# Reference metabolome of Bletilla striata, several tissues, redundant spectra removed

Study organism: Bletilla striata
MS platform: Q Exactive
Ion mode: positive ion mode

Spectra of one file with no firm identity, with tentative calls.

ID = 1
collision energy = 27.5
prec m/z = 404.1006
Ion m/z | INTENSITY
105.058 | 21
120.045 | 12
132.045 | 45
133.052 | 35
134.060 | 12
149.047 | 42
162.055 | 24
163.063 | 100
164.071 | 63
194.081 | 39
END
Main product ions: 194.081 C10H12NO3+, 164.071 C9H10NO2+, 163.063 C6H12ClN2O+, 149.047 C5H10ClN2O+, 133.052 C5H10ClN2+, 132.045 C8H6NO+. [M+H]+ of C19H18ClN3O5; a weak lead is COC(=O)N(OC)c1ccccc1COc1ccn(-c2ccc(Cl)cc2O)n1 or something close to it. Confidence 0.52.
Chance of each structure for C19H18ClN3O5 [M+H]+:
35% COC(=O)N(OC)c1ccccc1COc1ccn(-c2ccc(Cl)cc2O)n1
17% COC(=O)N(OC)c1ccccc1COc1ccn(-c2ccc(O)c(Cl)c2)n1
48% none of these

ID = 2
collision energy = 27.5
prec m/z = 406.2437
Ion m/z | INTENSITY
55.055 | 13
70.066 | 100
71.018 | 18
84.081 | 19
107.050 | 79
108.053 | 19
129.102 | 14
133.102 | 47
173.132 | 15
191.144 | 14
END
By mass alone: 133.102 C10H13+, 107.050 C7H7O+, 84.081 C5H10N+. Commonly read as 84.081 (lysine or pipecolate immonium), though other structures fit. No formula scored well. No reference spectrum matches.

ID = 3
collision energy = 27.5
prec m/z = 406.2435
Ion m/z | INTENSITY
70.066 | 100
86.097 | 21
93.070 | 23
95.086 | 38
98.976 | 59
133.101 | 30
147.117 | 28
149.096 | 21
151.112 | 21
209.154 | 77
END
Peaks explained: 209.154 C13H21O2+, 147.117 C11H15+, 133.101 C10H13+, 95.086 C7H11+. Ion formula probably C19H36NO8+. Confidence 0.59.
